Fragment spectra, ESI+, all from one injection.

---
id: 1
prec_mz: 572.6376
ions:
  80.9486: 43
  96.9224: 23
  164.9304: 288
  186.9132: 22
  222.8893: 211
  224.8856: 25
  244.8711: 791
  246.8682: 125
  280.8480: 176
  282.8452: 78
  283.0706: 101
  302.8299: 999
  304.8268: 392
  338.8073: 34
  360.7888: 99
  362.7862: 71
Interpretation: Reads as inorganic or metal-containing ion. Estimated probability 0.80. Elutes at 0.7 min.

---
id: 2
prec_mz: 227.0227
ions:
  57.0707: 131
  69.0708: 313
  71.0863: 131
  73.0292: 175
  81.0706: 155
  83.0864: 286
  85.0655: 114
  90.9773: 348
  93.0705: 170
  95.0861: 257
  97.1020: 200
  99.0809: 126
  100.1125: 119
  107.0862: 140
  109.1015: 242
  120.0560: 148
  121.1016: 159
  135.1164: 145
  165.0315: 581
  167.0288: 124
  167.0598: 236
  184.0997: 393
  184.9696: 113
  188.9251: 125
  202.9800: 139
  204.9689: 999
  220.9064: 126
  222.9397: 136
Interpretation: Small ions: 120.0560 C6H6N3+, 85.0655 C5H9O+, 73.0292 C3H5O2+, 71.0863 C5H11+, 69.0708 C5H9+, 57.0707 C4H9+. Elutes at 2.0 min.

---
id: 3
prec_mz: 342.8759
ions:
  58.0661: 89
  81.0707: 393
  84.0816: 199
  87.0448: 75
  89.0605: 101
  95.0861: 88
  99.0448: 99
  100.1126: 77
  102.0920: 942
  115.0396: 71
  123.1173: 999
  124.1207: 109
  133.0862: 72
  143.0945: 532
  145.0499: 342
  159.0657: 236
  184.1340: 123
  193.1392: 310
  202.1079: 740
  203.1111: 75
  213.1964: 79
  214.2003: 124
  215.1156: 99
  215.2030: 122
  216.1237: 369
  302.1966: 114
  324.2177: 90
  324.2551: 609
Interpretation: Small ions: 123.1173 C9H15+, 115.0396 C5H7O3+, 102.0920 C5H12NO+, 100.1126 C6H14N+, 99.0448 C5H7O2+, 95.0861 C7H11+, 89.0605 C4H9O2+, 87.0448 C4H7O2+, 84.0816 C5H10N+, 81.0707 C6H9+, 58.0661 C3H8N+. Commonly read as 84.0816 (lysine or pipecolate immonium), though other structures fit. Elutes at 2.8 min.

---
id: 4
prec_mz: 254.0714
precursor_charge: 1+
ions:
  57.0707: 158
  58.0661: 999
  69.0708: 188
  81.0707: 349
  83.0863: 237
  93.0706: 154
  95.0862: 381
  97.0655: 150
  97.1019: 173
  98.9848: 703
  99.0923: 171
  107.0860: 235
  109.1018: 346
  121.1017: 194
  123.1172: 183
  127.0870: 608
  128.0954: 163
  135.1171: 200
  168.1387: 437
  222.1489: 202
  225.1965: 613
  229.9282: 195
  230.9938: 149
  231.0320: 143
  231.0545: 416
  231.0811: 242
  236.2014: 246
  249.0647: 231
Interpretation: Small ions: 127.0870 C6H11N2O+, 121.1017 C9H13+, 109.1018 C8H13+, 107.0860 C8H11+, 99.0923 C5H11N2+, 97.1019 C7H13+, 97.0655 C6H9O+, 95.0862 C7H11+, 93.0706 C7H9+, 83.0863 C6H11+, 81.0707 C6H9+, 69.0708 C5H9+, 58.0661 C3H8N+, 57.0707 C4H9+. Elutes at 3.0 min.

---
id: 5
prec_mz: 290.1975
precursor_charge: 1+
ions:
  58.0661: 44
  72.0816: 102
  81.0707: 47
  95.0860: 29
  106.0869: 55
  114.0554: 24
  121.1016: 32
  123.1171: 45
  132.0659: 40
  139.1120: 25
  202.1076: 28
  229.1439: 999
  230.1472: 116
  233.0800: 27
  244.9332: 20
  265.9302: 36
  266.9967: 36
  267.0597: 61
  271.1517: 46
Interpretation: Small ions: 106.0869 C4H12NO2+, 72.0816 C4H10N+. Formula candidates: C14H28NO5+ (69% of fragment height). Elutes at 3.0 min.

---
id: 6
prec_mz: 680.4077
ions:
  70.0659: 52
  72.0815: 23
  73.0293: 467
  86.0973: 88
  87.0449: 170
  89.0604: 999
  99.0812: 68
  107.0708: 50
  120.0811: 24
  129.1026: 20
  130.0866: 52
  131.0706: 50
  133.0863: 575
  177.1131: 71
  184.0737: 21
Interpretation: Likely formula C29H58O16 ([M+NH4]+, ion C29H62NO16+). Likely class: Carboxylic acids and derivatives. Estimated probability 0.88. Elutes at 3.0 min.
Chance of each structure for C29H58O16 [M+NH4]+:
  O=COCCOCCOCCOCCOCCOCCOCCOCCOCCOCCOCCOCCOCCOCCO (in silico): 0.18
  O=C(O)CCOCCOCCOCCOCCOCCOCCOCCOCCOCCOCCOCCOCCOCCO: 0.07
  COC(=O)COCCOCCOCCOCCOCCOCCOCCOCCOCCOCCOCCOCCOCCO: 0.04
  other: 0.71
Peak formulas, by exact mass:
  177.1131 = C8H17O4+
  133.0863 = C6H13O3+
  131.0706 = C6H11O3+
  107.0708 = C4H11O3+
  99.0812 = C6H11O+
  89.0604 = C4H9O2+
  87.0449 = C4H7O2+
  73.0293 = C3H5O2+

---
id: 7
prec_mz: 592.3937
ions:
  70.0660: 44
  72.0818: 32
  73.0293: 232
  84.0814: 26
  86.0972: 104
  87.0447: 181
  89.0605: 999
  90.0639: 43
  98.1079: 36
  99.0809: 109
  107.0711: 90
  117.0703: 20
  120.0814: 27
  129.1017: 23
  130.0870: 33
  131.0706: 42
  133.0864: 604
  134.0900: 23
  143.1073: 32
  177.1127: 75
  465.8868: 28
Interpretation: Likely formula C26H54O13 ([M+NH4]+, ion C26H58NO13+). Likely class: Organooxygen compounds. Estimated probability 0.82. Elutes at 3.1 min.
Peak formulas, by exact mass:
  177.1127 = C8H17O4+
  133.0864 = C6H13O3+
  131.0706 = C6H11O3+
  107.0711 = C4H11O3+
  99.0809 = C6H11O+
  89.0605 = C4H9O2+
  87.0447 = C4H7O2+
  73.0293 = C3H5O2+

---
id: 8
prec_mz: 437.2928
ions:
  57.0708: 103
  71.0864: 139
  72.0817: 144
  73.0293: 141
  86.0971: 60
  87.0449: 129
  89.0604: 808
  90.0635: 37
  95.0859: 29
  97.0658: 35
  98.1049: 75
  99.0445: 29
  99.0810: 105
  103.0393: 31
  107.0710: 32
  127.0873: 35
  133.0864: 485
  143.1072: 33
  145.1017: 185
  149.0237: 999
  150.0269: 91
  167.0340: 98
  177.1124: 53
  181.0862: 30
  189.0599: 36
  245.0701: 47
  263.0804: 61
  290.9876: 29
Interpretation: Small ions: 145.1017 C11H13+, 133.0864 C6H13O3+, 99.0810 C6H11O+, 89.0604 C4H9O2+, 87.0449 C4H7O2+, 86.0971 C5H12N+, 73.0293 C3H5O2+, 72.0817 C4H10N+, 71.0864 C5H11+, 57.0708 C4H9+. Commonly read as 133.0864 (polyethylene glycol unit), 89.0604 (polyethylene glycol unit), though other structures fit. Elutes at 3.1 min.

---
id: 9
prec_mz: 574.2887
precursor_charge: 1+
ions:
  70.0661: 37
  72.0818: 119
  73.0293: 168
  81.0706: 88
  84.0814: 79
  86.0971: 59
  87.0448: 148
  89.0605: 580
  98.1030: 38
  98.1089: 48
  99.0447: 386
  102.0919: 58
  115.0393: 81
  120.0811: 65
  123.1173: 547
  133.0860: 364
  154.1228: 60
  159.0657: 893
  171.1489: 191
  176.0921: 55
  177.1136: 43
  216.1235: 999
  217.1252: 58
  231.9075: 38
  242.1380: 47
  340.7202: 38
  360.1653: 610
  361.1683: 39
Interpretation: Tentative composition C27H44NO12+. Estimated probability 0.78. Elutes at 3.2 min.
Peak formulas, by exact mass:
  216.1235 = C10H18NO4+
  177.1136 = C8H17O4+
  176.0921 = C7H14NO4+
  159.0657 = C7H11O4+
  154.1228 = C9H16NO+
  133.0860 = C6H13O3+
  123.1173 = C9H15+
  120.0811 = C8H10N+
  115.0393 = C5H7O3+
  102.0919 = C5H12NO+
  99.0447 = C5H7O2+
  89.0605 = C4H9O2+
  87.0448 = C4H7O2+
  86.0971 = C5H12N+
  84.0814 = C5H10N+
  81.0706 = C6H9+
  73.0293 = C3H5O2+
  72.0818 = C4H10N+

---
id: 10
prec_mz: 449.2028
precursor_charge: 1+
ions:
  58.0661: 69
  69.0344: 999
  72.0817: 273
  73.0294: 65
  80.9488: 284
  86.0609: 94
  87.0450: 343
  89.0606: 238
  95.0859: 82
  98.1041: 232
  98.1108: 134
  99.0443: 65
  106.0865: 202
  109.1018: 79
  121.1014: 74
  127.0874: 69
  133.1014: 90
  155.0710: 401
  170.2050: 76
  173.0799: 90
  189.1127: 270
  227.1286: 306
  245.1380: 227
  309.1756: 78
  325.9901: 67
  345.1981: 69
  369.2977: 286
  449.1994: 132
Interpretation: Small ions: 155.0710 C8H11O3+, 133.1014 C10H13+, 127.0874 C6H11N2O+, 121.1014 C9H13+, 109.1018 C8H13+, 106.0865 C4H12NO2+, 99.0443 C5H7O2+, 95.0859 C7H11+, 89.0606 C4H9O2+, 87.0450 C4H7O2+, 86.0609 C4H8NO+, 73.0294 C3H5O2+, 72.0817 C4H10N+, 69.0344 C4H5O+, 58.0661 C3H8N+. Commonly read as 89.0606 (polyethylene glycol unit), though other structures fit. Elutes at 3.5 min.

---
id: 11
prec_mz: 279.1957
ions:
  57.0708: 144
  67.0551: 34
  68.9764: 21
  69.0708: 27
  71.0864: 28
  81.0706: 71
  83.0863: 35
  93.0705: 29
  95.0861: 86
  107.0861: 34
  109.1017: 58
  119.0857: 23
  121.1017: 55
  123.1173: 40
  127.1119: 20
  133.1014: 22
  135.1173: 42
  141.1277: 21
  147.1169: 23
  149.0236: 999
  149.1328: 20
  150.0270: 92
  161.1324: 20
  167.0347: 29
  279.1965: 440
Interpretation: Formula candidates: C17H27O3+ (87% of fragment height). Under C17H27O3+: peaks explained: 135.1173 C10H15+, 123.1173 C9H15+, 121.1017 C9H13+, 109.1017 C8H13+, 95.0861 C7H11+, 81.0706 C6H9+, 57.0708 C4H9+. Elutes at 4.3 min.

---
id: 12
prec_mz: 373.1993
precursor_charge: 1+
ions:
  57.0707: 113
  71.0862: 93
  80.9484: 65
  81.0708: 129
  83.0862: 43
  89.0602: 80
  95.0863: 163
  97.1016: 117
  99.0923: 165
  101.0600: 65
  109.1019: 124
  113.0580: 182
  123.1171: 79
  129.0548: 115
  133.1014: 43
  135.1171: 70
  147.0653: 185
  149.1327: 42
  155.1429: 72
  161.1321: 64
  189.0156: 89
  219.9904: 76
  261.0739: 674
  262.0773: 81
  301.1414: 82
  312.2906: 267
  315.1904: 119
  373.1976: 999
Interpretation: Small ions: 149.1327 C11H17+, 135.1171 C10H15+, 133.1014 C10H13+, 123.1171 C9H15+, 109.1019 C8H13+, 101.0600 C5H9O2+, 99.0923 C5H11N2+, 97.1016 C7H13+, 95.0863 C7H11+, 89.0602 C4H9O2+, 83.0862 C6H11+, 81.0708 C6H9+, 71.0862 C5H11+, 57.0707 C4H9+. Elutes at 4.8 min.

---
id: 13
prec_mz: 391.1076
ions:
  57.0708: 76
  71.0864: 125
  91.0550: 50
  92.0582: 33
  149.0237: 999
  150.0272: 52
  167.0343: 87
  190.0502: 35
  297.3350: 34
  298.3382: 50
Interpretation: Formula candidates: C17H19N4O5S+ (82% of fragment height). The first would be C17H18N4O5S as [M+H]+. Under C17H19N4O5S+: main product ions: 167.0343 C8H7O4+, 149.0237 C8H5O3+, 91.0550 C7H7+, 71.0864 C5H11+, 57.0708 C4H9+. Elutes at 4.8 min.

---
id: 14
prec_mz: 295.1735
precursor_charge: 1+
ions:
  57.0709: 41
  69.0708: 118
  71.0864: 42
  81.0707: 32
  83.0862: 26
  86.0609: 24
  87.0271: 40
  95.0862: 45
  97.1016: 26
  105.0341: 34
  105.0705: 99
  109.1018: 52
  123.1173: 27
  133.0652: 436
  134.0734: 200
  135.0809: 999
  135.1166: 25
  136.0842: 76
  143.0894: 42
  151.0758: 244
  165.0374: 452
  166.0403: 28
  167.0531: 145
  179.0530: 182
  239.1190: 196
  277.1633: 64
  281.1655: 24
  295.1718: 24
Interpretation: Tentative composition C17H27O2S+. Estimated probability 0.79. Elutes at 4.9 min.
Peak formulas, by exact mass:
  295.1718 = precursor
  277.1633 = C17H25OS+ (H2O lost)
  179.0530 = C10H11OS+ (C7H16O lost)
  167.0531 = C9H11OS+ (C8H16O lost)
  165.0374 = C9H9OS+ (C8H18O lost)
  151.0758 = C9H11O2+ (C8H16S lost)
  143.0894 = C8H15S+ (C9H12O2 lost)
  135.0809 = C9H11O+ (C8H16OS lost)
  134.0734 = C9H10O+•
  133.0652 = C9H9O+ (C8H18OS lost)
  109.1018 = C8H13+ (C9H14O2S lost)
  105.0705 = C8H9+ (C9H18O2S lost)
  95.0862 = C7H11+
  87.0271 = C4H7S+
  71.0864 = C5H11+
  69.0708 = C5H9+
  57.0709 = C4H9+

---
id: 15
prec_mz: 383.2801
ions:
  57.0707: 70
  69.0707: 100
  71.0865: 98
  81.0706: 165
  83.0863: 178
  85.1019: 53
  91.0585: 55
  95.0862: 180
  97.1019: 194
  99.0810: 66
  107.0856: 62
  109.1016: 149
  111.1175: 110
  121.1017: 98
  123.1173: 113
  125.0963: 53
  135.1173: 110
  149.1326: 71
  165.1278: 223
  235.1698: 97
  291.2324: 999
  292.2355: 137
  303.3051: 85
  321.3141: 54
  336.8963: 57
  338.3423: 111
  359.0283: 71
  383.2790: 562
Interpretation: Likely formula C22H38O5 ([M+H]+, ion C22H39O5+). Estimated probability 0.87. Elutes at 5.3 min.
Chance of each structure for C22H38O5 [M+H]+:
  CCCCCc1cc(C)c(CCCCCCCCC(=O)OCC(O)CO)o1 (in silico): 0.12
  CCCCc1oc(CCCCCCCCC(=O)OCC(O)CO)c(C)c1C (in silico): 0.03
  other: 0.85
Peak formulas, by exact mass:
  383.2790 = precursor
  291.2324 = C19H31O2+ (C3H8O3 lost)
  235.1698 = C15H23O2+ (C7H16O3 lost)
  165.1278 = C11H17O+
  149.1326 = C11H17+
  135.1173 = C10H15+
  125.0963 = C8H13O+
  123.1173 = C9H15+
  121.1017 = C9H13+
  111.1175 = C8H15+
  109.1016 = C8H13+
  107.0856 = C8H11+
  99.0810 = C6H11O+
  97.1019 = C7H13+
  95.0862 = C7H11+
  85.1019 = C6H13+
  83.0863 = C6H11+
  81.0706 = C6H9+
  71.0865 = C5H11+
  69.0707 = C5H9+
  57.0707 = C4H9+

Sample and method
Organism: Mus musculus
MS platform: Q Exactive Plus
Strain: Neuro-2a
Treatment: imidacloprid
Material: cells
Data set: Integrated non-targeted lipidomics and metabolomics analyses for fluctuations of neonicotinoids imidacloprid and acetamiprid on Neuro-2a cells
